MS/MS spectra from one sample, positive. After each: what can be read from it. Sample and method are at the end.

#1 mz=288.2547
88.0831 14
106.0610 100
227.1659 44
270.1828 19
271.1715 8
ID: Composition C16H34NO3+; not identified further. A better scan would help confirm this. Retention time: 10.3 min.

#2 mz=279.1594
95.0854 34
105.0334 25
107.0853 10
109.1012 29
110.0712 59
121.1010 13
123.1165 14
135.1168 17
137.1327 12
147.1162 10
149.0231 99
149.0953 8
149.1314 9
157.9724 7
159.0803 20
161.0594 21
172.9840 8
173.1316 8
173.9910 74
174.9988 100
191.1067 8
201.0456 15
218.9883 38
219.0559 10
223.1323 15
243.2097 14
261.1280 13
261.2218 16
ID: Fragment formulas: 149.0231 C8H5O3+, 109.1012 C8H13+, 95.0854 C7H11+. Ion formula probably C16H23O4+. Retention time: 10.6 min.

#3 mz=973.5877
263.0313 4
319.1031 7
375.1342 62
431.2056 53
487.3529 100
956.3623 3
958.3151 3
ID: Ion formula probably C58H87O8P2+. A better scan would help confirm this. Estimated probability 0.82. Retention time: 11.2 min.
Possible structures for C29H43O4P [2M+H]+ (probability): 0.30 CC(C)(C)c1cc2c(c(C(C)(C)C)c1)OP(=O)(O)Oc1c(cc(C(C)(C)C)cc1C(C)(C)C)C2; 0.70 something else

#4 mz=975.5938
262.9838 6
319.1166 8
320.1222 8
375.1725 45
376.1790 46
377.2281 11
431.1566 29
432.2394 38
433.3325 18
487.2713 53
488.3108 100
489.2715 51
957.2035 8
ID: Ion formula probably C58H87O8P2+. What was isolated is the M+2 isotope of that ion. Estimated probability 0.78. Retention time: 11.3 min.

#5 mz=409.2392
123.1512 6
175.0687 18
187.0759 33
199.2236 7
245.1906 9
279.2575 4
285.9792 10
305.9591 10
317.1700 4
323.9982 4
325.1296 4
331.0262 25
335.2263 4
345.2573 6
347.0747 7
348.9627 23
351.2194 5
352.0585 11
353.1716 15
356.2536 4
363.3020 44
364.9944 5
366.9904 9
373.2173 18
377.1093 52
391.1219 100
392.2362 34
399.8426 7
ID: Ion formula probably C26H33O4+. A better scan would help confirm this. Some main peaks are unassigned, so the spectrum may be mixed. Retention time: 10.3 min.

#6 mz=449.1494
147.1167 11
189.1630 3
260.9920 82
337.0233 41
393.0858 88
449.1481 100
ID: Candidate ion formulas, none certain: C19H31O8P2+ (score 0.33, explains 100%). Mass differences fit C4H8 to 393.0858. Fragments with one fitting formula: 147.1167 C11H15+. Retention time: 10.1 min.

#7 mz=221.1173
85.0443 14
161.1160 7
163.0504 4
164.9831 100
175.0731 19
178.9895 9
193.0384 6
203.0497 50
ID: Ion formula probably C13H17O3+. May be an in-source fragment. Some main peaks are unassigned, so the spectrum may be mixed. Retention time: 10.4 min.

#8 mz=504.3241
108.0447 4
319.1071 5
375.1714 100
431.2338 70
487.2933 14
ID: [M+NH4]+ of C29H43O4P; best candidate, uncertain: CC(C)(C)c1cc2c(c(C(C)(C)C)c1)OP(=O)(O)Oc1c(cc(C(C)(C)C)cc1C(C)(C)C)C2. A better scan would help confirm this. Estimated probability 0.57. Retention time: 11.0 min.
Possible structures for C29H43O4P [M+NH4]+ (probability): 0.57 CC(C)(C)c1cc2c(c(C(C)(C)C)c1)OP(=O)(O)Oc1c(cc(C(C)(C)C)cc1C(C)(C)C)C2; 0.43 something else

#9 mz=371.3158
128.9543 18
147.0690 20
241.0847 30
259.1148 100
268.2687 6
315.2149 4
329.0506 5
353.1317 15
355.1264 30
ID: Composition C22H43O4+; not identified further. A better scan would help confirm this. Some main peaks are unassigned, so the spectrum may be mixed. Retention time: 10.2 min.

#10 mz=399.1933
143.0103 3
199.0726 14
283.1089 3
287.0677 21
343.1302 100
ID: Candidate ion formulas, none certain: C20H32O6P+ (score 0.54, explains 100%); C25H28NaO3+ (score 0.08, explains 100%). If right, neutral C20H31O6P, [M+H]+. Mass differences fit C4H8 to 343.1302. Retention time: 10.6 min.

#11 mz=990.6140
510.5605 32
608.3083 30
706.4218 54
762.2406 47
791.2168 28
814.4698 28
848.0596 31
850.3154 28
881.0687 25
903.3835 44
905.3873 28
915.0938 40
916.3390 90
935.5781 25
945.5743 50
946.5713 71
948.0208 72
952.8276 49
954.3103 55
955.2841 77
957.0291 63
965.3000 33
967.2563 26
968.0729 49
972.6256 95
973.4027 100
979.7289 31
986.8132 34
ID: Ion formula probably C58H90NO8P2+. Another ion of the same compound would help confirm this. Some main peaks are unassigned, so the spectrum may be mixed. Retention time: 11.5 min.

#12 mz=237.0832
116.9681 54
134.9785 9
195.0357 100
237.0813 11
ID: Reads as calcium adduct ion (CaC8H21O3S+). Estimated probability 0.93. Retention time: 9.8 min.

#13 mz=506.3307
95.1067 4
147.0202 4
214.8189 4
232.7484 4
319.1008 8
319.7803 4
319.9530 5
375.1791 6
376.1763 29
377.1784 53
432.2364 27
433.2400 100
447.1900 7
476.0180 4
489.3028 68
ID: Candidate ion formulas, none certain: C29H48NO4S+ (score 0.35, explains 44%). Mass differences fit NH3 to 489.3028. Retention time: 11.2 min.

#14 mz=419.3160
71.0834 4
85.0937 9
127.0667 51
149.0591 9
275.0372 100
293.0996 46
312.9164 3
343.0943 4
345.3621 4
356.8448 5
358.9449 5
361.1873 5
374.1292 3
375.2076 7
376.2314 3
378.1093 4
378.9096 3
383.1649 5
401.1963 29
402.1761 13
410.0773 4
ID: Ion formula probably C26H43O4+. Some main peaks are unassigned, so the spectrum may be mixed. Retention time: 9.8 min.

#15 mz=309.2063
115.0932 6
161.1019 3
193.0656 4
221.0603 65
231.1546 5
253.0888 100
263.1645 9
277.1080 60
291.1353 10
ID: Composition C18H29O4+; not identified further. A better scan would help confirm this. Some main peaks are unassigned, so the spectrum may be mixed. Retention time: 10.0 min.

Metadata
Organism: Homo sapiens
Acquired on: LTQ Orbitrap Velos
Strain: Calu-3
Method: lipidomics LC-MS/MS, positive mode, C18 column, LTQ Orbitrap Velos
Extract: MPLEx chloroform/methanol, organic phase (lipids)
Time: 36 h
Treatment: mock infection
Material: cultured lung cells, lipid extract
Project: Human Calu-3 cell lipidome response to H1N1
